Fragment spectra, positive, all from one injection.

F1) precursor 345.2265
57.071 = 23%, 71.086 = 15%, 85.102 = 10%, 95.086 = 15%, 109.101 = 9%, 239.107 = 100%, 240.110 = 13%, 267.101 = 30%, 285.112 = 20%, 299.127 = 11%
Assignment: Fragments with one fitting formula: 109.101 C8H13+, 95.086 C7H11+, 85.102 C6H13+, 71.086 C5H11+, 57.071 C4H9+. No formula scored well. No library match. Observed at 4.9 min.

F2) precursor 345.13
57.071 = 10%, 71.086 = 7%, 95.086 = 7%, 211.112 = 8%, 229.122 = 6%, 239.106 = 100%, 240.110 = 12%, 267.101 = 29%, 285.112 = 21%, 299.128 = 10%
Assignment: Fragments with one fitting formula: 95.086 C7H11+, 71.086 C5H11+, 57.071 C4H9+. No formula scored well. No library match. Observed at 4.9 min.

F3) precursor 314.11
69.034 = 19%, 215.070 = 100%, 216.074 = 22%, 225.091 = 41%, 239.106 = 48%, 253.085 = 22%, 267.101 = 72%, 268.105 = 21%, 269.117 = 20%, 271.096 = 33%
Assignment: Tentative composition C18H17O5+. The selected precursor is its M+1 isotope peak. Observed at 4.9 min.

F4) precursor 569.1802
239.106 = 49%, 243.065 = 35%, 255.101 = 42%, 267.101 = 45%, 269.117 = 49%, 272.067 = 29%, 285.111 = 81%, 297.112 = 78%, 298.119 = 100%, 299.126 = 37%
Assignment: No formula scored well. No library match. Observed at 4.9 min.

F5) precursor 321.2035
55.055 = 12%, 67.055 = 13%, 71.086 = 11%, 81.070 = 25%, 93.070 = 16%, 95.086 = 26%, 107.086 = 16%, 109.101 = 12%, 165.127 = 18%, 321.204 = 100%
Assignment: Fragments with one fitting formula: 109.101 C8H13+, 107.086 C8H11+, 95.086 C7H11+, 93.070 C7H9+, 81.070 C6H9+, 71.086 C5H11+, 67.055 C5H7+, 55.055 C4H7+. No formula scored well. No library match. Observed at 4.9 min.

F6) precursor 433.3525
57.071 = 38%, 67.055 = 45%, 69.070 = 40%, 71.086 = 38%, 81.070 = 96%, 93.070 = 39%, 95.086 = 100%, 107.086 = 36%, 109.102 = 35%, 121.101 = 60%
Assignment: Fragments with one fitting formula: 121.101 C9H13+, 109.102 C8H13+, 107.086 C8H11+, 95.086 C7H11+, 93.070 C7H9+, 81.070 C6H9+, 71.086 C5H11+, 69.070 C5H9+, 67.055 C5H7+, 57.071 C4H9+. No formula scored well. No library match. Observed at 4.9 min.

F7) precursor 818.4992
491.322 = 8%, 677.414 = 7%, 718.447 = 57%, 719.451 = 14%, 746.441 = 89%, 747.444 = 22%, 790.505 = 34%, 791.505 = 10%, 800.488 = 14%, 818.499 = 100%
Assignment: No formula scored well. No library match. Observed at 5.0 min.

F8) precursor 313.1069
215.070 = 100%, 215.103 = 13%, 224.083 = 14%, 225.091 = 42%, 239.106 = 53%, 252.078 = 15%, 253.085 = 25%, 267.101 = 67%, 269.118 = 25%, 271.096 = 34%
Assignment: No formula scored well. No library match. Observed at 5.0 min.

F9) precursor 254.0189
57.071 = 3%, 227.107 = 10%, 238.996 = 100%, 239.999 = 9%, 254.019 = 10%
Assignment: No formula scored well. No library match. Observed at 5.0 min.

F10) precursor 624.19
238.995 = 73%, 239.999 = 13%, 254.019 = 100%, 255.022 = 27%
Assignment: No formula scored well. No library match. Observed at 5.0 min.

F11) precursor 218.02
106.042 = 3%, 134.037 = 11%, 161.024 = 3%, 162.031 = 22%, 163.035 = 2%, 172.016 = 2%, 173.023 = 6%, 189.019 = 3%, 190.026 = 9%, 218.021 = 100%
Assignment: Likely calcium adduct ion: CaC5H10N2O5+. Observed at 5.0 min.

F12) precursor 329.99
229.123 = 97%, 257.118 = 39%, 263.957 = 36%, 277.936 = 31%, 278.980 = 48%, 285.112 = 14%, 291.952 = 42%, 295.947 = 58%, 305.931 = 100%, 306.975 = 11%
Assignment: Reads as inorganic or metal-containing ion. Observed at 5.0 min.

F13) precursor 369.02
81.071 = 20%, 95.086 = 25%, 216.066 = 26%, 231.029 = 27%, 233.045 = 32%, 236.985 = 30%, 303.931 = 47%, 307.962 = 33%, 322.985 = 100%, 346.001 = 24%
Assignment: Fragments with one fitting formula: 95.086 C7H11+, 81.071 C6H9+. No formula scored well. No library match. Observed at 5.0 min.

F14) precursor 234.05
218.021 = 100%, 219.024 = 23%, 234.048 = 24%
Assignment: No formula scored well. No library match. Observed at 5.0 min.

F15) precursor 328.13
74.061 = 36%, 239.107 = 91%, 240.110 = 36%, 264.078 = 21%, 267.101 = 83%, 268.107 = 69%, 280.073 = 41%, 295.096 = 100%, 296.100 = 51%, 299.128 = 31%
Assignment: Fragments with one fitting formula: 74.061 C3H8NO+. No formula scored well. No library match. Observed at 5.0 min.

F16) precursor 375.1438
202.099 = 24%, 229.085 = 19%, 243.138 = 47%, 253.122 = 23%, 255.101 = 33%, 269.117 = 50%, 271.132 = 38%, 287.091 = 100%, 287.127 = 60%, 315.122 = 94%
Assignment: No formula scored well. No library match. Observed at 5.1 min.

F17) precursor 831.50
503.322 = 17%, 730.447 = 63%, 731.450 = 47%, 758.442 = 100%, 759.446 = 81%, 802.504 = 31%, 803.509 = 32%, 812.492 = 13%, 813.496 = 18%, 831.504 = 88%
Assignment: [M+Na]+ of C40H69N7O10; probably Comptonellin G, C=CC(C)CC1NC(=O)C(CC(C)C(C)OC=O)N(C)C(=O)C(C)N(C)C(=O)C(C(C)CC)NC(=O)C(C(O)C(C)C)NC(=O)C(C)N(C)C(=O)C(C)N(C)C1=O or a near isomer. The selected precursor is its M+1 isotope peak. Observed at 5.1 min.

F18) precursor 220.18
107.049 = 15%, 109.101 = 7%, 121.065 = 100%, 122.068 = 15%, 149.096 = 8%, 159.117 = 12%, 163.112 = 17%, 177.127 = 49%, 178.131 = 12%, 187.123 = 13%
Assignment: Fragments with one fitting formula: 159.117 C12H15+, 109.101 C8H13+. No formula scored well. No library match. Observed at 5.1 min.

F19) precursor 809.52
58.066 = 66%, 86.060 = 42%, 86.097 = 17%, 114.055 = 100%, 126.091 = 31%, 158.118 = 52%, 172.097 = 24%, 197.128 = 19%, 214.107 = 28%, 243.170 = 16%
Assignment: Tentatively Comptonellin G, C=CC(C)CC1NC(=O)C(CC(C)C(C)OC=O)N(C)C(=O)C(C)N(C)C(=O)C(C(C)CC)NC(=O)C(C(O)C(C)C)NC(=O)C(C)N(C)C(=O)C(C)N(C)C1=O or a related isomer (C40H69N7O10, [M+H]+). The selected precursor is its M+1 isotope peak. Observed at 5.1 min.

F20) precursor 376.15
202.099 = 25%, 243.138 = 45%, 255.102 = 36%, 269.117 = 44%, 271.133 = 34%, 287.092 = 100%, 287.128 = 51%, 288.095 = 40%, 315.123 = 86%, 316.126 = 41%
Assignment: No formula scored well. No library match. Observed at 5.1 min.

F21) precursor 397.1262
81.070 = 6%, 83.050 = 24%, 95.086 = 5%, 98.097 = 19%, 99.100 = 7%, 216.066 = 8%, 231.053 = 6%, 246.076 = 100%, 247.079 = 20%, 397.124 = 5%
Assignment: Fragments with one fitting formula: 98.097 C6H12N+, 95.086 C7H11+, 83.050 C5H7O+, 81.070 C6H9+. No formula scored well. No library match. Observed at 5.1 min.

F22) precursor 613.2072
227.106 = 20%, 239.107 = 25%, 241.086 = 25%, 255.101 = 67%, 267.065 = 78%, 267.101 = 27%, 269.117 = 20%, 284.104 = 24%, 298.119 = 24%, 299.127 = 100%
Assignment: No formula scored well. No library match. Observed at 5.1 min.

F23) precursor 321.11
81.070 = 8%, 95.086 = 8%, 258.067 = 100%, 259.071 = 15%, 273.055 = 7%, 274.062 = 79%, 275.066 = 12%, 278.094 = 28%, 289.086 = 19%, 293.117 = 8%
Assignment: Fragments with one fitting formula: 95.086 C7H11+, 81.070 C6H9+. No formula scored well. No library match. Observed at 5.1 min.

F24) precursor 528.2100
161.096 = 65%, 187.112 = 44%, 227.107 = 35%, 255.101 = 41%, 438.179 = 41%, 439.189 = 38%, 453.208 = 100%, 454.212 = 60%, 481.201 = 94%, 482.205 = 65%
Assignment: Ion C32H31O7+, likely [M+H]+ of C32H30O7; structure open. The selected precursor is its M+1 isotope peak. Observed at 5.1 min.

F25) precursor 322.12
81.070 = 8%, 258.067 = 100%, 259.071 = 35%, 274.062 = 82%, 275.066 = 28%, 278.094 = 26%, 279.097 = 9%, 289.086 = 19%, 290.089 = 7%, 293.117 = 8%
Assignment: Fragments with one fitting formula: 81.070 C6H9+. No formula scored well. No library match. Observed at 5.1 min.

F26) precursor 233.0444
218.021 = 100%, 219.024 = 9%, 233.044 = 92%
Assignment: No formula scored well. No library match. Observed at 5.1 min.

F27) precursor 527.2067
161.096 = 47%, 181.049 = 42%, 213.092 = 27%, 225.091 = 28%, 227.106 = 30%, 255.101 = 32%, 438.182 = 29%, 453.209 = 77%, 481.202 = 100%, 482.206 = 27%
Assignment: No formula scored well. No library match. Observed at 5.2 min.

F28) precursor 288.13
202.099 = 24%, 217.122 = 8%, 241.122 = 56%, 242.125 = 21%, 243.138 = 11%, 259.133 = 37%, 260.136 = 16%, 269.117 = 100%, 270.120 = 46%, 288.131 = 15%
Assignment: Likely calcium adduct ion: CaC12H26NO2S+. Observed at 5.2 min.

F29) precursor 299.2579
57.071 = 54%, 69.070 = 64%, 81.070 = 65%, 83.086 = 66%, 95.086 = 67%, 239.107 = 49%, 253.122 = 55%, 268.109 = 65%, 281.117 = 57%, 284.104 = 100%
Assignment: Fragments with one fitting formula: 95.086 C7H11+, 83.086 C6H11+, 81.070 C6H9+, 69.070 C5H9+, 57.071 C4H9+. No formula scored well. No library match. Observed at 5.2 min.

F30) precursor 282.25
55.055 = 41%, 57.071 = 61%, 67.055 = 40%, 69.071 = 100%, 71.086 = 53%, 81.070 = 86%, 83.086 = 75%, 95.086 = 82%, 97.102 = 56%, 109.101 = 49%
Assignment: Fragments with one fitting formula: 81.070 C6H9+, 71.086 C5H11+, 69.071 C5H9+, 67.055 C5H7+, 57.071 C4H9+, 55.055 C4H7+. No formula scored well. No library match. Observed at 5.2 min.

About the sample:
Sample origin: Euphorbiaceae
Acquired on: Q-Exactive Plus
Preparation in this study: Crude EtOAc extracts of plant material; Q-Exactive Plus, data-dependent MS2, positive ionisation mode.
Run details: material: plant crude extract; setting: New Caledonia; extract: ethyl acetate; method: Q-Exactive Plus, ddMS2, positive mode
Dataset: New Caledonian Euphorbiaceae part1
MassIVE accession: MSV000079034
